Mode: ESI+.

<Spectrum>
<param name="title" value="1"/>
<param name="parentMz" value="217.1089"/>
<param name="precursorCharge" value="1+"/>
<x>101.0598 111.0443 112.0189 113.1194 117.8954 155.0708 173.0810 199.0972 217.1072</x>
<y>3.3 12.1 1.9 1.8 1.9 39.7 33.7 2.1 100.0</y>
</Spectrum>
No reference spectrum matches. No formula scored well. By mass alone: 173.0810 C8H13O4+, 155.0708 C8H11O3+, 111.0443 C6H7O2+, 101.0598 C5H9O2+. tR 3.8 min.

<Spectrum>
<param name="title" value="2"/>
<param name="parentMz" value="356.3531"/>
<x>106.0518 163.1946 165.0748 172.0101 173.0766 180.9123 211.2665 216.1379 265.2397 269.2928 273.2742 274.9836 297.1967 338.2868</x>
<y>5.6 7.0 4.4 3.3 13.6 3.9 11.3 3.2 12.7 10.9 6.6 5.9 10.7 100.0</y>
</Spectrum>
Tentative composition C22H46NO2+. Some main peaks are unassigned, so the spectrum may be mixed. tR 4.9 min.

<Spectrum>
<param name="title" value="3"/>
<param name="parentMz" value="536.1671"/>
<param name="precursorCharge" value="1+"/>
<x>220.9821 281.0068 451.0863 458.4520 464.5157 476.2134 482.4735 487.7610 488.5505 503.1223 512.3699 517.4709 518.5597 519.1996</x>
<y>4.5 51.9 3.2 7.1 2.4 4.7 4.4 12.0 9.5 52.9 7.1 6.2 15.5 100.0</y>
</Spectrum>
Likely siloxane background ion. A better scan would help confirm this. Estimated probability 0.91. tR 3.9 min.

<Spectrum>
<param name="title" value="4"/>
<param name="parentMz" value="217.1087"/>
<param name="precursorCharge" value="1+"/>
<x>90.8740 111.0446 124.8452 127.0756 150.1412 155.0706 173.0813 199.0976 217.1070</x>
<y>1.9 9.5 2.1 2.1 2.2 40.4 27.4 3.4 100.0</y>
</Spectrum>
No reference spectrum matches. No formula scored well. By mass alone: 173.0813 C8H13O4+, 155.0706 C8H11O3+, 127.0756 C7H11O2+, 111.0446 C6H7O2+. tR 4.3 min.

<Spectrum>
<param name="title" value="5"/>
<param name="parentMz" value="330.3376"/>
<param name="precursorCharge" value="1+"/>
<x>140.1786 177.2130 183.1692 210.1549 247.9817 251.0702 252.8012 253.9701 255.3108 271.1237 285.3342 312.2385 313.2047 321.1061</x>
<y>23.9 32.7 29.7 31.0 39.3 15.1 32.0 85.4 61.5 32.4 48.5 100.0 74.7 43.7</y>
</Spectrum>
Tentative composition C20H44NO2+. A better scan would help confirm this. Some main peaks are unassigned, so the spectrum may be mixed. tR 3.9 min.

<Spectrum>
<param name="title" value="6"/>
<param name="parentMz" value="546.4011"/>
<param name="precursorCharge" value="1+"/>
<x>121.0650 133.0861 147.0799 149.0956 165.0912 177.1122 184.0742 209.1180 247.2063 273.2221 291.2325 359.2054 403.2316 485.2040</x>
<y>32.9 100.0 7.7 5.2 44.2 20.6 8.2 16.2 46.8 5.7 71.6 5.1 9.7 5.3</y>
<ion>"C8H9O+" "" "C10H11O+" "C10H13O+" "C10H13O2+" "" "" "C12H17O3+" "C17H27O+" "C19H29O+" "C19H31O2+" "" "" ""</ion>
</Spectrum>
Tentatively CCCCCCCCCc1ccc(OCCOCCOCCOCCOCCOCCOCCO)cc1 or a related isomer (C29H52O8, [M+NH4]+). Estimated probability 0.51. tR 7.0 min.
Ranked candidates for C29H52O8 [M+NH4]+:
CCCCCCCCCc1ccc(OCCOCCOCCOCCOCCOCCOCCO)cc1, p=0.21
CCCCCCC(C)(C)c1ccc(OCCOCCOCCOCCOCCOCCOCCO)cc1, p=0.17
none of these, p=0.62

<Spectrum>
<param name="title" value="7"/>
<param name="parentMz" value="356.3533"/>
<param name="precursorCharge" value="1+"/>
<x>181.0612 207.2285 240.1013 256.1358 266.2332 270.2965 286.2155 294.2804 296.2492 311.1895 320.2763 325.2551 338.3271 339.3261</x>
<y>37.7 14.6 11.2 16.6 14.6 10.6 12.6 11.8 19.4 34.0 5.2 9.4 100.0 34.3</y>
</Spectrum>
Tentative composition C22H46NO2+. A better scan would help confirm this. Some main peaks are unassigned, so the spectrum may be mixed. tR 4.3 min.

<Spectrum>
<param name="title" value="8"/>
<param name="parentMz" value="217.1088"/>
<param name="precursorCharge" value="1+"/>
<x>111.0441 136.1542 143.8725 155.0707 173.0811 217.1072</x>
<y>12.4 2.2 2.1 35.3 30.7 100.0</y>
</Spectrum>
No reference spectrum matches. No formula scored well. By mass alone: 173.0811 C8H13O4+, 155.0707 C8H11O3+, 111.0441 C6H7O2+. tR 4.5 min.

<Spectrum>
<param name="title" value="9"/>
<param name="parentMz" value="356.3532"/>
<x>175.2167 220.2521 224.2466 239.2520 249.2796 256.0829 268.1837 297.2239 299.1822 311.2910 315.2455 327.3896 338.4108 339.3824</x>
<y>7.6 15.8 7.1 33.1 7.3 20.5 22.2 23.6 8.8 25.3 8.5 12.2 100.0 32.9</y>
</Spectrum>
Tentative composition C22H46NO2+. A better scan would help confirm this. Some main peaks are unassigned, so the spectrum may be mixed. tR 4.0 min.

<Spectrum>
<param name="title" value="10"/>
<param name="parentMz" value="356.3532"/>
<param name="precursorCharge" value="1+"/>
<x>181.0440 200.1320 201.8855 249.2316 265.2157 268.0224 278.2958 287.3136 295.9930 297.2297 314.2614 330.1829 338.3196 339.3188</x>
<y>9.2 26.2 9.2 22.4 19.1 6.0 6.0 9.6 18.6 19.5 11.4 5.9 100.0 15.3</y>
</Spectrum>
Tentative composition C22H46NO2+. Some main peaks are unassigned, so the spectrum may be mixed. tR 4.5 min.

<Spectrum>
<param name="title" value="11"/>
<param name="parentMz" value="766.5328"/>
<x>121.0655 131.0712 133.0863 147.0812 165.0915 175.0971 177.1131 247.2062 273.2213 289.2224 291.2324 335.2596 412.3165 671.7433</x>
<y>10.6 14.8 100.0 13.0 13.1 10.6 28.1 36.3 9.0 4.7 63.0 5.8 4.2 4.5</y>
<ion>"C8H9O+" "C6H11O3+" "C6H13O3+" "C10H11O+" "C10H13O2+" "C8H15O4+" "C8H17O4+" "C17H27O+" "C19H29O+" "" "C19H31O2+" "C21H35O3+" "" ""</ion>
</Spectrum>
Tentatively CCCCCCCCCc1ccc(OCCOCCOCCOCCOCCOCCOCCOCCOCCOCCOCCOCCO)cc1 or a related isomer (C39H72O13, [M+NH4]+). Likely class: Phenol ethers. Estimated probability 0.52. tR 6.5 min.
Ranked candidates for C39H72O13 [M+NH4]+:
CCCCCCCCCc1ccc(OCCOCCOCCOCCOCCOCCOCCOCCOCCOCCOCCOCCO)cc1, p=0.36
CCC(C)CCC(CC)c1ccc(OCCOCCOCCOCCOCCOCCOCCOCCOCCOCCOCCOCCO)cc1, p=0.04
CCCCCCC(C)(C)c1ccc(OCCOCCOCCOCCOCCOCCOCCOCCOCCOCCOCCOCCO)cc1, p=0.03
none of these, p=0.57

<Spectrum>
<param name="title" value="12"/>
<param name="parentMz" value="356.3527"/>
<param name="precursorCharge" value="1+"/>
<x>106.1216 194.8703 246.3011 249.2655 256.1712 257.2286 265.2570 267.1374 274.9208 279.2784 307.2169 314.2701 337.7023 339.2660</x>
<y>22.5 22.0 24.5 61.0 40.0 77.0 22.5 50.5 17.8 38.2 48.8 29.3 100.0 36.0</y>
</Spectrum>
The ion is C22H46NO2+. Some main peaks are unassigned, so the spectrum may be mixed. tR 5.0 min.

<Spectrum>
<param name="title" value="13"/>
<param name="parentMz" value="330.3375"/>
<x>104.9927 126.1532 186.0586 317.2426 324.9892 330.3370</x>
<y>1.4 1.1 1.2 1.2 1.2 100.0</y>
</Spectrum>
Tentative composition C20H44NO2+. tR 4.6 min.

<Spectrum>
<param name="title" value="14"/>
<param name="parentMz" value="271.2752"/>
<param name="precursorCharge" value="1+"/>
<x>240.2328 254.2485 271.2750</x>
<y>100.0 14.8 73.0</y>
<ion>"C15H30NO+ (loss of CH5N)" "C16H32NO+ (loss of NH3)" "precursor"</ion>
</Spectrum>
Tentatively N-[3-(methylamino)propyl]dodecanamide, CCCCCCCCCCCC(=O)NCCCNC or a related isomer (C16H34N2O, [M+H]+). Estimated probability 0.67. tR 5.8 min.
Ranked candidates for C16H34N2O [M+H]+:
N-[3-(methylamino)propyl]dodecanamide, CCCCCCCCCCCC(=O)NCCCNC, p=0.67
none of these, p=0.33

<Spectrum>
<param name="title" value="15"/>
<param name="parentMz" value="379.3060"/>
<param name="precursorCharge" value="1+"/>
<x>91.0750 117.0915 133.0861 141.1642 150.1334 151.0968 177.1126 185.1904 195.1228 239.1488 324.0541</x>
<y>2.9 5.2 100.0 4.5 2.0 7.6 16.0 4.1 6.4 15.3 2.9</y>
<ion>"" "C6H13O2+" "C6H13O3+" "C10H21+" "" "C6H15O4+" "C8H17O4+" "C12H25O+" "C8H19O5+" "C10H23O6+" ""</ion>
</Spectrum>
Tentatively 2-[2-[2-[2-(2-decoxyethoxy)ethoxy]ethoxy]ethoxy]ethanol, CCCCCCCCCCOCCOCCOCCOCCOCCO or a related isomer (C20H42O6, [M+H]+). Estimated probability 0.59. tR 6.4 min.
Ranked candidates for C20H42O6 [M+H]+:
2-[2-[2-[2-(2-decoxyethoxy)ethoxy]ethoxy]ethoxy]ethanol, CCCCCCCCCCOCCOCCOCCOCCOCCO, p=0.59
CCCCCCC(C)CCOCCOCCOCCOCCOCCO, p=0.03
CCCCCC(C)CCCOCCOCCOCCOCCOCCO, p=0.03
none of these, p=0.35

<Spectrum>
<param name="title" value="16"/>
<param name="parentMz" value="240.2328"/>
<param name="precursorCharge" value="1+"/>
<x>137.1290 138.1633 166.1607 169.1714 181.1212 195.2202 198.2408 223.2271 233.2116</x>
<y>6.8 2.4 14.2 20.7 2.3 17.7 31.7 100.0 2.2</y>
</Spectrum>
Tentative composition C15H30NO+. A better scan would help confirm this. Some main peaks are unassigned, so the spectrum may be mixed. tR 5.5 min.

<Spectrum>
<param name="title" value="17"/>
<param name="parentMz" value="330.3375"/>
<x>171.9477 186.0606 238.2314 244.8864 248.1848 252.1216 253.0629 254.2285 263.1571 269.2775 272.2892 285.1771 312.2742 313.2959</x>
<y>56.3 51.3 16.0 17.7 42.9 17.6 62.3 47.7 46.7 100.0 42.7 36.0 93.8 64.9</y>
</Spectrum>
Tentative composition C20H44NO2+. A better scan would help confirm this. Some main peaks are unassigned, so the spectrum may be mixed. tR 4.6 min.

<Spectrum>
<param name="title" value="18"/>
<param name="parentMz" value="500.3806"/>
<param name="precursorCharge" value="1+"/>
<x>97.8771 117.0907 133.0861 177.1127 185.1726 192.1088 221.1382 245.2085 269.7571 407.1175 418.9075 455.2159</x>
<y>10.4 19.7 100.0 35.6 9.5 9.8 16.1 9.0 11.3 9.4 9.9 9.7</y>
<ion>"" "C6H13O2+" "C6H13O3+" "C8H17O4+" "" "" "C10H21O5+" "" "" "" "" ""</ion>
</Spectrum>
[M+NH4]+ of C24H50O9; best candidate, uncertain: CCCCCCCCOCCOCCOCCOCCOCCOCCOCCOCCO. Likely class: Organooxygen compounds. A better scan would help confirm this. Estimated probability 0.61. tR 4.7 min.
Ranked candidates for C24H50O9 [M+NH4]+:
CCCCCCCCOCCOCCOCCOCCOCCOCCOCCOCCO, p=0.61
CCCCCCCCC(O)COCCOCCOCCOCCOCCOCCOCCO, p=0.03
none of these, p=0.36

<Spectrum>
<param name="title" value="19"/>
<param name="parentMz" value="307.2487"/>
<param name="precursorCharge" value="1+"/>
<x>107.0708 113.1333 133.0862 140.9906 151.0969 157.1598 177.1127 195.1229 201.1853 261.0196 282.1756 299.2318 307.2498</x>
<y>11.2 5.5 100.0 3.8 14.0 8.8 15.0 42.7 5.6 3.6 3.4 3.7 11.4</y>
<ion>"C4H11O3+" "C8H17+" "C6H13O3+" "" "C6H15O4+" "C10H21O+" "C8H17O4+" "C8H19O5+" "C12H25O2+" "" "" "" "precursor"</ion>
</Spectrum>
[M+H]+ of C16H34O5, probably CCCCCCCCOCCOCCOCCOCCO. Likely class: Organooxygen compounds. Estimated probability 0.82. tR 4.9 min.
Ranked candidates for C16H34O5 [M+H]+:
CCCCCCCCOCCOCCOCCOCCO, p=0.82
none of these, p=0.18

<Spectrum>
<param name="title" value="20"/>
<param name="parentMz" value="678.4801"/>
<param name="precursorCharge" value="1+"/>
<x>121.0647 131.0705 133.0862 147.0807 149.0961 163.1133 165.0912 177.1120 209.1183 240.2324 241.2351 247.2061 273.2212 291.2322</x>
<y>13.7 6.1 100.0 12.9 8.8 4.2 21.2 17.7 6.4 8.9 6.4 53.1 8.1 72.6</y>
<ion>"C8H9O+" "C6H11O3+" "C6H13O3+" "C10H11O+" "C10H13O+" "" "C10H13O2+" "C8H17O4+" "C12H17O3+" "C15H30NO+" "" "C17H27O+" "C19H29O+" "C19H31O2+"</ion>
</Spectrum>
Tentatively CCCCCCCCCc1ccc(OCCOCCOCCOCCOCCOCCOCCOCCOCCOCCO)cc1 or a related isomer (C35H64O11, [M+NH4]+). Likely class: Phenol ethers. Estimated probability 0.52. tR 7.0 min.
Ranked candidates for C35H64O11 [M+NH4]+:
CCCCCCCCCc1ccc(OCCOCCOCCOCCOCCOCCOCCOCCOCCOCCO)cc1, p=0.34
CC(C)CC(C)CC(C)c1ccc(OCCOCCOCCOCCOCCOCCOCCOCCOCCOCCO)cc1, p=0.06
CCC(C)CCC(CC)c1ccc(OCCOCCOCCOCCOCCOCCOCCOCCOCCOCCO)cc1, p=0.06
CCCCCCC(C)(C)c1ccc(OCCOCCOCCOCCOCCOCCOCCOCCOCCOCCO)cc1, p=0.04
CC(C)CCCCCCc1ccc(OCCOCCOCCOCCOCCOCCOCCOCCOCCOCCO)cc1, p=0.03
none of these, p=0.47

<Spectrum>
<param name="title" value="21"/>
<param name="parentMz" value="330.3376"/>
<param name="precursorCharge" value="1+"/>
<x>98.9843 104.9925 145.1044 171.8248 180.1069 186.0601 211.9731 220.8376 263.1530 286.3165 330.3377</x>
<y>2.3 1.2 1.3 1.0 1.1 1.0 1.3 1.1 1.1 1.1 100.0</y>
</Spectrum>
Tentative composition C20H44NO2+. A better scan would help confirm this. tR 3.9 min.

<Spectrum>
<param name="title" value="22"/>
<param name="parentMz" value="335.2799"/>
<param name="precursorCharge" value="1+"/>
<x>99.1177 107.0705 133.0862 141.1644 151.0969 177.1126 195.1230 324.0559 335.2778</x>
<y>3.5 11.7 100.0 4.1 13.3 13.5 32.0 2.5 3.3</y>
<ion>"" "C4H11O3+" "" "C10H21+" "C6H15O4+" "" "C8H19O5+" "" "precursor"</ion>
</Spectrum>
Tentatively 2-[2-[2-(2-decoxyethoxy)ethoxy]ethoxy]ethanol, CCCCCCCCCCOCCOCCOCCOCCO or a related isomer (C18H38O5, [M+H]+). Likely class: Organooxygen compounds. Estimated probability 0.63. tR 6.5 min.
Ranked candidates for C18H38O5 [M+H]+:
2-[2-[2-(2-decoxyethoxy)ethoxy]ethoxy]ethanol, CCCCCCCCCCOCCOCCOCCOCCO, p=0.63
2-[2-[2-[2-(8-methylnonoxy)ethoxy]ethoxy]ethoxy]ethanol, CC(C)CCCCCCCOCCOCCOCCOCCO, p=0.05
none of these, p=0.32

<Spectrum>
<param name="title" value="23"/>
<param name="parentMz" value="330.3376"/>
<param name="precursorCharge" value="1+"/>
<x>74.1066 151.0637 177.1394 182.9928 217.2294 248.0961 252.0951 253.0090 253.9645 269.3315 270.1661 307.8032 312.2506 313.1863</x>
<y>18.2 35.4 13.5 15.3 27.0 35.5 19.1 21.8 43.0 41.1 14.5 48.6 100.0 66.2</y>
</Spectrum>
Tentative composition C20H44NO2+. A better scan would help confirm this. Some main peaks are unassigned, so the spectrum may be mixed. tR 4.3 min.

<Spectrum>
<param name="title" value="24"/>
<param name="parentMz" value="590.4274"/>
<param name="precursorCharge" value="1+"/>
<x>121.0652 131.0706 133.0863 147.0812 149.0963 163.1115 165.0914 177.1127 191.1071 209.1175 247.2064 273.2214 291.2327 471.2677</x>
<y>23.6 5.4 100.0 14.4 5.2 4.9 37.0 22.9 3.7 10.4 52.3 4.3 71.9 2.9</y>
<ion>"C8H9O+" "C6H11O3+" "" "C10H11O+" "C10H13O+" "C11H15O+" "C10H13O2+" "" "" "C12H17O3+" "C17H27O+" "C19H29O+" "C19H31O2+" ""</ion>
</Spectrum>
Tentatively CCCCCCCCCc1ccc(OCCOCCOCCOCCOCCOCCOCCOCCO)cc1 or a related isomer (C31H56O9, [M+NH4]+). Estimated probability 0.52. tR 7.0 min.
Ranked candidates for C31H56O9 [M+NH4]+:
CCCCCCCCCc1ccc(OCCOCCOCCOCCOCCOCCOCCOCCO)cc1, p=0.29
CCC(C)CCC(CC)c1ccc(OCCOCCOCCOCCOCCOCCOCCOCCO)cc1, p=0.04
CCCCCCC(C)(C)c1ccc(OCCOCCOCCOCCOCCOCCOCCOCCO)cc1, p=0.04
CCCCC(CCCC)c1ccc(OCCOCCOCCOCCOCCOCCOCCOCCO)cc1, p=0.03
none of these, p=0.60

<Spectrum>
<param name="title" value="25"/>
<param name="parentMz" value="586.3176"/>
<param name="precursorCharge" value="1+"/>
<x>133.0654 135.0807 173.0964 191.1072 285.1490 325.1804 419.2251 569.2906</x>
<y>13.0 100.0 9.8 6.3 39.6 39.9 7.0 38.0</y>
<ion>"C9H9O+" "C9H11O+" "C12H13O+" "C12H15O2+" "C18H21O3+" "C21H25O3+" "" "C36H41O6+ (loss of NH3)"</ion>
</Spectrum>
Tentatively CC(C)(c1ccc(O)cc1)c1ccc(OCC(O)COc2ccc(C(C)(C)c3ccc(OCC4CO4)cc3)cc2)cc1 or a related isomer (C36H40O6, [M+NH4]+). Likely class: Benzene and substituted derivatives. Estimated probability 0.50. tR 5.4 min.
Ranked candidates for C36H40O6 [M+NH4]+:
CC(C)(c1ccc(O)cc1)c1ccc(OCC(O)COc2ccc(C(C)(C)c3ccc(OCC4CO4)cc3)cc2)cc1, p=0.39
CC1(C)c2ccc(cc2)OCC(O)COc2ccc(cc2)C(C)(C)c2ccc(cc2)OCC(O)COc2ccc1cc2, p=0.32
none of these, p=0.29

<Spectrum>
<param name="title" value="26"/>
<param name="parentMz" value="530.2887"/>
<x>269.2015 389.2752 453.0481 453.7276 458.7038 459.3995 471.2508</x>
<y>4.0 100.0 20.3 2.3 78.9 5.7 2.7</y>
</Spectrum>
Tentative composition C26H45NO8P+. tR 7.0 min.

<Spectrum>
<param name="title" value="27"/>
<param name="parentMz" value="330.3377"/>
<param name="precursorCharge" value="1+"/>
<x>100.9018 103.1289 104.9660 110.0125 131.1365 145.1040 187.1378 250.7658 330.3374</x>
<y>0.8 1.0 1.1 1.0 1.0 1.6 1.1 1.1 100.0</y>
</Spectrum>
Tentative composition C20H44NO2+. A better scan would help confirm this. tR 4.0 min.

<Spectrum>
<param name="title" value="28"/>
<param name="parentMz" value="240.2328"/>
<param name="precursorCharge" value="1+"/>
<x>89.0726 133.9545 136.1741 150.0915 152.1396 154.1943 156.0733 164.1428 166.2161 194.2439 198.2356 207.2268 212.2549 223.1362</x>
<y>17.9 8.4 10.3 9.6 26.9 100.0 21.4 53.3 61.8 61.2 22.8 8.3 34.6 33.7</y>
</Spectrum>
Tentative composition C15H30NO+. A better scan would help confirm this. Some main peaks are unassigned, so the spectrum may be mixed. tR 5.9 min.

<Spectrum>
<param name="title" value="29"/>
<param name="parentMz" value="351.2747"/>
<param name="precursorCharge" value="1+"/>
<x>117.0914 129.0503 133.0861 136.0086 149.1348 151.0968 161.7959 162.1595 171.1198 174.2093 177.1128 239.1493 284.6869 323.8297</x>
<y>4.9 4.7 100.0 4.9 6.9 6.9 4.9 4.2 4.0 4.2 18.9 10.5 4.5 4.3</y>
<ion>"C6H13O2+" "" "C6H13O3+" "" "" "C6H15O4+" "" "" "" "" "C8H17O4+" "C10H23O6+" "" ""</ion>
</Spectrum>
Likely formula C18H38O6 ([M+H]+, ion C18H39O6+). A better scan would help confirm this. Estimated probability 0.71. tR 4.8 min.
Ranked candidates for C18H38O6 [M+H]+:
3,6,9,12,15-Pentaoxatricosan-1-ol, CCCCCCCCOCCOCCOCCOCCOCCO, p=0.29
CCCCC(CCC)OCCOCCOCCOCCOCCO, p=0.04
none of these, p=0.67

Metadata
Species: Homo sapiens
MS platform: LTQ Orbitrap Velos
Sample: material: cells; strain: HEK293T; treatment: viral protein orf7b plasmid; time: 48 h
Title: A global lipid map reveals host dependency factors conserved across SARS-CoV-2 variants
